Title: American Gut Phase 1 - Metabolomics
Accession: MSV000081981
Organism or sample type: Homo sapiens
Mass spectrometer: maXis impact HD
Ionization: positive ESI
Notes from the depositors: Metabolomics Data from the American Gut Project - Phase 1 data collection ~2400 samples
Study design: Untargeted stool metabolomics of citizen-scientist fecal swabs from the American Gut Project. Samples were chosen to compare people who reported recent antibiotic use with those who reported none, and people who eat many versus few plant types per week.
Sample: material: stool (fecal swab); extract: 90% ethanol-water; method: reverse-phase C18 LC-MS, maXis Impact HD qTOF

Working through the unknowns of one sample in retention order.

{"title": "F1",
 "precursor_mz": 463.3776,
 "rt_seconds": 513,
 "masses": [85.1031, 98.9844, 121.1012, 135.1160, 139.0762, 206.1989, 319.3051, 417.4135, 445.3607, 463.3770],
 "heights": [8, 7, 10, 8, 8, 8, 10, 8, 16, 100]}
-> Ion formula probably C29H51O4+.

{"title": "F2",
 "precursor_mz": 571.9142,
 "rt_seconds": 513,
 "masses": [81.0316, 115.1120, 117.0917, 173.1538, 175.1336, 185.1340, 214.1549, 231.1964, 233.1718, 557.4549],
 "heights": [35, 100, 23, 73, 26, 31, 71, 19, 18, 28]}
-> Low-mass fragments fit 173.1538 C10H21O2+, 117.0917 C6H13O2+, 115.1120 C7H15O+.

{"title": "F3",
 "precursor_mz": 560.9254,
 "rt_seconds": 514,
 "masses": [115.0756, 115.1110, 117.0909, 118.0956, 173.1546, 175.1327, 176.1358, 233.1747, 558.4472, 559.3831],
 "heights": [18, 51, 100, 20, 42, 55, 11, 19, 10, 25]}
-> Low-mass fragments fit 115.0756 C6H11O2+.

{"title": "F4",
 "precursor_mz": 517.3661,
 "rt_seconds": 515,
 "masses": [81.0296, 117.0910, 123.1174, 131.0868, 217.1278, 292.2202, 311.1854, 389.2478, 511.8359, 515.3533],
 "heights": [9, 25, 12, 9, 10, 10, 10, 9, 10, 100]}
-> Low-mass fragments fit 123.1174 C9H15+, 117.0910 C6H13O2+.

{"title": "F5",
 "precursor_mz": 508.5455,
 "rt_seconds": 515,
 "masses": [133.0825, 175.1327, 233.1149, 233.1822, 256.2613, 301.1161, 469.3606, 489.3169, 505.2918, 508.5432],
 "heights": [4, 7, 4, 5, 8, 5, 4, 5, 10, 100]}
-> Ion formula probably C34H70NO+. A better scan would help confirm this.

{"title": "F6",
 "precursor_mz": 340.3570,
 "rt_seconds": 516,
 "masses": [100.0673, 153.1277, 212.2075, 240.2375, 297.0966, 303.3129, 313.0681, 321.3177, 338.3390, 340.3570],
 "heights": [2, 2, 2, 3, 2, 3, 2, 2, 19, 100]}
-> Composition C22H46NO+; not identified further. A better scan would help confirm this.

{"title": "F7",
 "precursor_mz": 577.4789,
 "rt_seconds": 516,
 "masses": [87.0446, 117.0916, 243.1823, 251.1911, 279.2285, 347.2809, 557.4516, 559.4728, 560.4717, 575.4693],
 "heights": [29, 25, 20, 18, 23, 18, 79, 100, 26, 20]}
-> Composition C36H65O5+; not identified further. A better scan would help confirm this.

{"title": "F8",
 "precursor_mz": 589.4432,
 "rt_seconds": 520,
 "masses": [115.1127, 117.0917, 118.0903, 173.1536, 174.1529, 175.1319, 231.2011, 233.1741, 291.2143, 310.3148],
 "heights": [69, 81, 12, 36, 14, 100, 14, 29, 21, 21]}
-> Ion formula probably C36H61O6+. A better scan would help confirm this.
Peaks: m/z 117.0917 C6H13O2+ | m/z 173.1536 C10H21O2+ | m/z 175.1319 C9H19O3+ | m/z 233.1741 C12H25O4+ | m/z 291.2143 C15H31O5+
